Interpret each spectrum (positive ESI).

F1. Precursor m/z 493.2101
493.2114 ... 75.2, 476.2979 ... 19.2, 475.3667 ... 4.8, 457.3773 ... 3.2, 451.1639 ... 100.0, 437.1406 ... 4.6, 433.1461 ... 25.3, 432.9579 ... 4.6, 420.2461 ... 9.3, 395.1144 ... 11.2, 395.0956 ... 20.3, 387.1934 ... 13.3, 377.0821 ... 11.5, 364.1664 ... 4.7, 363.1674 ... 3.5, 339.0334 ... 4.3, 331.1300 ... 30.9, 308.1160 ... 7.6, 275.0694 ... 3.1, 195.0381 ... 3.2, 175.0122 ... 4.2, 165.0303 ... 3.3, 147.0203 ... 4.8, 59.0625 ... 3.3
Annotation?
Ion formula probably C22H39O8P2+. Another ion of the same compound would help confirm this. Retention 0.9 min.

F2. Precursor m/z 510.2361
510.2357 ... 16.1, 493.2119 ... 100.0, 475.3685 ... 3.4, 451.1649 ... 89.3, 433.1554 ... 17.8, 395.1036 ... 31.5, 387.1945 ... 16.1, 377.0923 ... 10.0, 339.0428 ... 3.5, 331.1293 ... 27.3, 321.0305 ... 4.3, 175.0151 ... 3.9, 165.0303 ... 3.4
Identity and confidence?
Ion C22H42NO8P2+, likely [M+NH4]+ of C22H38O8P2; structure open. A better scan would help confirm this. Confidence 0.79. Retention 0.9 min.
Peak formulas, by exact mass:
510.2357 = precursor
493.2119 = C22H39O8P2+ (NH3 lost)
451.1649 = C19H33O8P2+ (C3H9N lost)
433.1554 = C19H31O7P2+ (C3H11NO lost)
395.1036 = C15H25O8P2+ (C7H17N lost)

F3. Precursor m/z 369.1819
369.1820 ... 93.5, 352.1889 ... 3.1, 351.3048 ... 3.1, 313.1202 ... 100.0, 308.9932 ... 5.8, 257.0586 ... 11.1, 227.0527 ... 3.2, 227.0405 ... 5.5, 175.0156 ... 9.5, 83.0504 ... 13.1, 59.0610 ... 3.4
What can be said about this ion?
Ion formula probably C21H25N2O4+. A better scan would help confirm this. Confidence 0.70. Retention 0.9 min.
Peak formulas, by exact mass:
369.1820 = precursor
313.1202 = C17H17N2O4+ (C4H8 lost)
83.0504 = C5H7O+

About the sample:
Organism: Homo sapiens
Clinical group: healthy control
Method: positive mode QTOF
Material: fasted plasma
Title: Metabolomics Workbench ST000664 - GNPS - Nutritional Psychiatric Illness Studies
